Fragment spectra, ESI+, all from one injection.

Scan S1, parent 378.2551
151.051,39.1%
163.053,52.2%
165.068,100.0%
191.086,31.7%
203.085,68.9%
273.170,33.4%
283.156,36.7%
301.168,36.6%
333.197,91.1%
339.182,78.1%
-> Losses from the precursor: C2H7N to 333.197. Eluted at 3.3 min.

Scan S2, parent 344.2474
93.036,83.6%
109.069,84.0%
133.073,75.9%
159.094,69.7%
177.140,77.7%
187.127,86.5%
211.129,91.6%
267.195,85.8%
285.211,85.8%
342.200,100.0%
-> Unknown. Eluted at 3.3 min.

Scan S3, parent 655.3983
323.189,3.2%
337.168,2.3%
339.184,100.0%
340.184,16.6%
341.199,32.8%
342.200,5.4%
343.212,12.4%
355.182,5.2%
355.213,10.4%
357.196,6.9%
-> Tentative composition C40H56NaO6+. Some main peaks are unassigned, so the spectrum may be mixed. Eluted at 3.3 min.

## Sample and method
Organism: Sarcophyton glaucum
Acquired on: maXis
Study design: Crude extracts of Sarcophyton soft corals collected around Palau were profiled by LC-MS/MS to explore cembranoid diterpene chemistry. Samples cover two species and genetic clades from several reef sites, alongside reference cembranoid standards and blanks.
Run details: material: soft coral crude extract; strain: S. glaucum clade F; method: C18 reverse phase, ESI positive, maXis; latitude and longitude as deposited: 7.26 N, 134.52 E; setting: Short Drop-Off, outer slope; extract: dichloromethane-methanol (1:1)
Study: Sarcophyton coral samples from Palau
Tags: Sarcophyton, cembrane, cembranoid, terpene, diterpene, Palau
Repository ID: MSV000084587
